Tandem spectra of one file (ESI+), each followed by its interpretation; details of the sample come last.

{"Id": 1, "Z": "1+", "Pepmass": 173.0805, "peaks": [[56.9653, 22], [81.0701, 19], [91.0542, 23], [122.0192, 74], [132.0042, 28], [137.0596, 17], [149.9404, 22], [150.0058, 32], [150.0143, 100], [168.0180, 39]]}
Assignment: Ion formula C8H13O4+; adduct and structure open. This scan alone may not settle the call. Some main peaks are unassigned, so the spectrum may be mixed. RT 1.7 min.

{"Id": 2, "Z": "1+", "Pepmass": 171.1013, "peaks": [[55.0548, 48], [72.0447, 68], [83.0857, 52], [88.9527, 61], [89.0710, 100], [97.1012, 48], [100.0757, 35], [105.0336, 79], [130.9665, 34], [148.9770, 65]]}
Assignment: Ion formula C9H15O3+; adduct and structure open. This scan alone may not settle the call. Some main peaks are unassigned, so the spectrum may be mixed. RT 1.7 min.

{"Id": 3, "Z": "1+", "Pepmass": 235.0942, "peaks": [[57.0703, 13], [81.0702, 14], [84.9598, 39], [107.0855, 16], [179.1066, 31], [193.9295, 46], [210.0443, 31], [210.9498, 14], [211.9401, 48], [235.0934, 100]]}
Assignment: Tentative composition C11H16NaO4+. This scan alone may not settle the call. RT 1.6 min.

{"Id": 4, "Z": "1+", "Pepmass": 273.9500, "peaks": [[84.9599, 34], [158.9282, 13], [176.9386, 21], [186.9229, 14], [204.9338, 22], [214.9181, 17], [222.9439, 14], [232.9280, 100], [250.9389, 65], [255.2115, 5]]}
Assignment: Reads as inorganic or metal-containing ion. Estimated probability 0.80. RT 1.5 min.

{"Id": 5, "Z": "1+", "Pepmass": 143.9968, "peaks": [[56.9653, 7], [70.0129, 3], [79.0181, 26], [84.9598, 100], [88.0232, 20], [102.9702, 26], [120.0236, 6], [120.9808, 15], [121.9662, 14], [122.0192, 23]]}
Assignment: Reads as inorganic or metal-containing ion. This scan alone may not settle the call. Estimated probability 0.78. RT 1.7 min.

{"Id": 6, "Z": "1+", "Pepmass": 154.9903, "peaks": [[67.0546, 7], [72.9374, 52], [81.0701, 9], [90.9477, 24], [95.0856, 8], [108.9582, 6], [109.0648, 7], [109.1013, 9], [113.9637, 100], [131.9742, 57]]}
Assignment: Reads as inorganic or metal-containing ion. Estimated probability 0.80. RT 1.7 min.

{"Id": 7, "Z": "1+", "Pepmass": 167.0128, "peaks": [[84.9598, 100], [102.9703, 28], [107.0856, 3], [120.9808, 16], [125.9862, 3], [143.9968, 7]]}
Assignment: Reads as inorganic or metal-containing ion. Estimated probability 0.80. RT 1.6 min.

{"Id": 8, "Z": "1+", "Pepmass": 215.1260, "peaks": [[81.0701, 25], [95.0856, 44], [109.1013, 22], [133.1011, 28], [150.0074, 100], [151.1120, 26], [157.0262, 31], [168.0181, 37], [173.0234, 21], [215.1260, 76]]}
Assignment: Tentative composition C9H20NaO4+. The call may need more than this one scan. Some main peaks are unassigned, so the spectrum may be mixed. RT 1.5 min.

{"Id": 9, "Z": "1+", "Pepmass": 151.0758, "peaks": [[56.9653, 31], [91.0542, 37, "C7H7+ loss of C2H4O2"], [100.0243, 43], [105.0334, 100, "C7H5O+ loss of C2H6O"], [105.0699, 43, "C8H9+ loss of CH2O2"], [110.0601, 39], [122.0193, 60], [123.0804, 99, "C8H11O+ loss of CO"], [128.0192, 75], [151.0755, 45, "C9H11O2+ precursor"]]}
Assignment: Ion C9H11O2+, likely [M+H]+ of C9H10O2; structure open. Estimated probability 0.76. RT 1.7 min.
Possible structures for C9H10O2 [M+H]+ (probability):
- 0.05 Phenylacetylcarbinol, CC(=O)C(O)c1ccccc1
- 0.05 Hydrocinnamic acid, O=C(O)CCc1ccccc1
- 0.90 not listed

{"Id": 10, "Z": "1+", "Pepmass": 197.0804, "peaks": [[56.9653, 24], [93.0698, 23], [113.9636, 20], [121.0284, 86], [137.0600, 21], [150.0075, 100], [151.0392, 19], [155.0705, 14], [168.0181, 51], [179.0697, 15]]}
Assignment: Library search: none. No formula scored well. Precursor loses H2O to 179.0697, C2H2O to 155.0705, C2H6O to 151.0392, C2H4O2 to 137.0600. Fragments with one fitting formula: 155.0705 C8H11O3+, 93.0698 C7H9+. RT 1.5 min.

{"Id": 11, "Z": "1+", "Pepmass": 239.1500, "peaks": [[69.0703, 6, "C5H9+ loss of C5H14O6"], [89.0598, 100, "C4H9O2+ loss of C6H14O4"], [95.0855, 6, "C7H11+ loss of C3H12O6"], [105.0335, 18, "C7H5O+ loss of C3H18O5"], [109.1014, 7, "C8H13+ loss of C2H10O6"], [133.0860, 39, "C6H13O3+ loss of C4H10O3"], [133.1013, 6], [134.0965, 15], [137.0959, 6, "C9H13O+ loss of CH10O5"], [221.1171, 17]]}
Assignment: [M+H]+ of C10H22O6; a weak lead is pentaethylene glycol, OCCOCCOCCOCCOCCO or something close to it. This scan alone may not settle the call. Estimated probability 0.55. RT 1.6 min.
Possible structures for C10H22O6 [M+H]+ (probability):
- 0.40 pentaethylene glycol, OCCOCCOCCOCCOCCO
- 0.07 2-[1-[1-[1-(2-hydroxyethoxy)ethoxy]ethoxy]ethoxy]ethanol, CC(OCCO)OC(C)OC(C)OCCO
- 0.53 not listed

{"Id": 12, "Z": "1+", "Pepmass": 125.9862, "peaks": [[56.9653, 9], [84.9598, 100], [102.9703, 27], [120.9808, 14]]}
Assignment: Likely calcium adduct ion: CaC3H4NO2+. Estimated probability 0.65. RT 1.6 min.

{"Id": 13, "Z": "1+", "Pepmass": 316.2116, "peaks": [[84.0807, 5, "C5H10N+"], [85.0650, 7, "C5H9O+"], [102.0914, 18, "C5H12NO+"], [115.0392, 6, "C5H7O3+"], [123.1169, 6, "C9H15+ loss of C7H15NO5"], [159.0653, 18, "C7H11O4+ loss of C9H19NO"], [176.0917, 22, "C7H14NO4+ loss of C9H16O"], [216.1233, 87, "C10H18NO4+ loss of C6H12O"], [217.1266, 4], [316.2117, 100, "C16H30NO5+ precursor"]]}
Assignment: Tentatively COC(=O)CCC(=O)OCCN1C(C)(C)CC(O)CC1(C)C (C16H29NO5, [M+H]+). Estimated probability 0.65. RT 1.5 min.
Possible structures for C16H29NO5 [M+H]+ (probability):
- 0.65 COC(=O)CCC(=O)OCCN1C(C)(C)CC(O)CC1(C)C
- 0.06 C=C(CC(=O)OC)OOCCN1C(C)(C)CC(O)CC1(C)C
- 0.03 COC(=O)CCC(=O)OCCN1C(C)(C)CCC(O)C1(C)C
- 0.26 not listed

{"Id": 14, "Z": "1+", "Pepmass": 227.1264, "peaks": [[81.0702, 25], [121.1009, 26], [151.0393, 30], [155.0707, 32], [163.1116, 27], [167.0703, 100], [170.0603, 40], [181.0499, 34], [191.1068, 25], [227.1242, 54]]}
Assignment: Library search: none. No formula scored well. Precursor loses CH2O2 + H2O to 163.1116. Fragments with one fitting formula: 155.0707 C8H11O3+, 121.1009 C9H13+, 81.0702 C6H9+. RT 1.6 min.

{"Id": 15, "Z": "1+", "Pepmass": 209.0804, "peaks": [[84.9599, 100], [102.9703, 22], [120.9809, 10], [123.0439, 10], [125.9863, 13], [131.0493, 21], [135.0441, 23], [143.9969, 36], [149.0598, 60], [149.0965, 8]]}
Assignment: Ion formula C11H13O4+; adduct and structure open. This scan alone may not settle the call. Some main peaks are unassigned, so the spectrum may be mixed. RT 1.7 min.

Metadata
Acquired on: Q Exactive
Study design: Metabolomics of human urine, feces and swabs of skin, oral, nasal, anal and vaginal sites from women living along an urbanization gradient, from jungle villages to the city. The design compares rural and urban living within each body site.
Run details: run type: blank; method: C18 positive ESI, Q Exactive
Title: Amerindians UrbanizationGradient
Accession: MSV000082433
